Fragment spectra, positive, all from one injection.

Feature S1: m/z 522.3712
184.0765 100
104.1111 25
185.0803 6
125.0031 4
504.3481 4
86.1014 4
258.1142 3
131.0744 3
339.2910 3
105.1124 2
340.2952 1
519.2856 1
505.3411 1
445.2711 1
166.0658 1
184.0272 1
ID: Tentative formulas, best first: C32H48N3O3+ (score 0.09, explains 60%). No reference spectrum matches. RT 412 s.

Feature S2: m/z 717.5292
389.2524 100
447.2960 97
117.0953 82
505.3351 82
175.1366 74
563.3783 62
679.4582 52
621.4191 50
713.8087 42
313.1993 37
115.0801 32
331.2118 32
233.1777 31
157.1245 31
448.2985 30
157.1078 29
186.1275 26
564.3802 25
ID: No formula scored well. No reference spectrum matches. RT 554 s.

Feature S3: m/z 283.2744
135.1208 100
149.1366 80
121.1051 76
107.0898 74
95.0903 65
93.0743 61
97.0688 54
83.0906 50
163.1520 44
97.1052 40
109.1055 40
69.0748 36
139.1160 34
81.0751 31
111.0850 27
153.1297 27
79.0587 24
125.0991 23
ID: Tentative composition C17H35N2O+. The call may need more than this one scan. Some main peaks are unassigned, so the spectrum may be mixed. RT 436 s.

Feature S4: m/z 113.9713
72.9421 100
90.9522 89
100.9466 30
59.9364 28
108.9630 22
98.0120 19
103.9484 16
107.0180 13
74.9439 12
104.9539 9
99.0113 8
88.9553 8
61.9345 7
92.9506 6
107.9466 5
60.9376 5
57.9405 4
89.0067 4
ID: Reads as inorganic or metal-containing ion. (p = 0.80). RT 739 s.

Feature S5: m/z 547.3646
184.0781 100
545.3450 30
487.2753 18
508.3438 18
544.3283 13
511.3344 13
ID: Tentative composition C27H56KO8+. Another ion of the same compound would help confirm this. RT 447 s.

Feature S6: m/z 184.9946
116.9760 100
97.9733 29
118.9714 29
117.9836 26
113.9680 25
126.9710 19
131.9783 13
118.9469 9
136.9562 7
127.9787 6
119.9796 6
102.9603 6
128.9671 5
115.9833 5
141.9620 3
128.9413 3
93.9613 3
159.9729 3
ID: Reads as inorganic or metal-containing ion. (p = 0.80). RT 741 s.

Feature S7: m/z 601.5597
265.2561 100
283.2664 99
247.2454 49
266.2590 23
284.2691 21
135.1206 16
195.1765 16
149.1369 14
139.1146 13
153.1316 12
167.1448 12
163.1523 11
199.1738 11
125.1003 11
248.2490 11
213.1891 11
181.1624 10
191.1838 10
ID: Tentative formulas, best first: C40H73O3+ (score 0.51, explains 43%). If right, neutral C40H72O3, [M+H]+. Under C40H73O3+: main product ions: 283.2664 C18H35O2+, 265.2561 C18H33O+, 247.2454 C18H31+, 195.1765 C13H23O+, 167.1448 C11H19O+. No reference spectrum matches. RT 440 s.

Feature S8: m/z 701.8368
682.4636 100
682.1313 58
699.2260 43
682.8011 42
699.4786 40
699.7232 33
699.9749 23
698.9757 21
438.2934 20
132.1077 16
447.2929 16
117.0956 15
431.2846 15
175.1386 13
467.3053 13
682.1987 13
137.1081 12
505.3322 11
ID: No formula scored well. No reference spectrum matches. RT 663 s.

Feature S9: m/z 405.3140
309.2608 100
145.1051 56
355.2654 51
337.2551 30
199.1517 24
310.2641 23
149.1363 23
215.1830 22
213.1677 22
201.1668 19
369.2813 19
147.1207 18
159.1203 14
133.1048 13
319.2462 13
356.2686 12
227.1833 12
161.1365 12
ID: Tentative composition C27H42NaO+. Another ion of the same compound would help confirm this. Some main peaks are unassigned, so the spectrum may be mixed. RT 407 s.

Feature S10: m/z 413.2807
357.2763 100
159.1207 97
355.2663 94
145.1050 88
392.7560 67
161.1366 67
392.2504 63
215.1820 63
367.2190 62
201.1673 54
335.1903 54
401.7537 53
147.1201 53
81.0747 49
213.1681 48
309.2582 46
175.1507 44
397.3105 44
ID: Tentative composition C25H37N2O3+. RT 352 s.

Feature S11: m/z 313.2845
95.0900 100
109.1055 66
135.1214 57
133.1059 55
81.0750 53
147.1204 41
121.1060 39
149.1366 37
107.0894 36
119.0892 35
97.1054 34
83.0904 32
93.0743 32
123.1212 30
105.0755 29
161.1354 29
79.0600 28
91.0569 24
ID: Tentative composition C18H37N2O2+. A better scan would help confirm this. Some main peaks are unassigned, so the spectrum may be mixed. RT 464 s.

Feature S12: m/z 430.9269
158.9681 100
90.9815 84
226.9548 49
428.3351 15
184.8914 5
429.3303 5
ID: Reads as inorganic or metal-containing ion. (p = 0.80). RT 733 s.

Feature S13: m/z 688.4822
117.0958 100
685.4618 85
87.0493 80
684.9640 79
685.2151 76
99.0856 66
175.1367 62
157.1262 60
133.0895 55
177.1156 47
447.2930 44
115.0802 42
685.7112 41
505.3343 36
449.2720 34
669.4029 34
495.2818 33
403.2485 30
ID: Tentative composition C33H70NO13+. The call may need more than this one scan. RT 573 s.

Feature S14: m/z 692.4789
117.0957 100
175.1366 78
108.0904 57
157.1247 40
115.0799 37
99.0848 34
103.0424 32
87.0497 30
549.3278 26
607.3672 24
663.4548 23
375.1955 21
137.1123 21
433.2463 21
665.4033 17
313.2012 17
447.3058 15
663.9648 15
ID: No formula scored well. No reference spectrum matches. RT 505 s.

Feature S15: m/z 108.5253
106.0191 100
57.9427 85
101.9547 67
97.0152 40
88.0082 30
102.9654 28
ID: Reads as inorganic or metal-containing ion. A better scan would help confirm this. (p = 0.78). RT 736 s.

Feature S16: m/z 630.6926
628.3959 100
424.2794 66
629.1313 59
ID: Reads as inorganic or metal-containing ion. A better scan would help confirm this. (p = 0.75). RT 692 s.

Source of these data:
Species: Mus musculus
Instrument: impact
This injection: time: day 35 post-infection; infection phase: post; material: feces; latitude and longitude as deposited: 32.84 N, 117.26 W; treatment: Trypanosoma cruzi infection (CL+Luc); extract: 50% methanol; health: Chagas disease (infected); method: LC-MS C18 positive ESI, maXis Impact
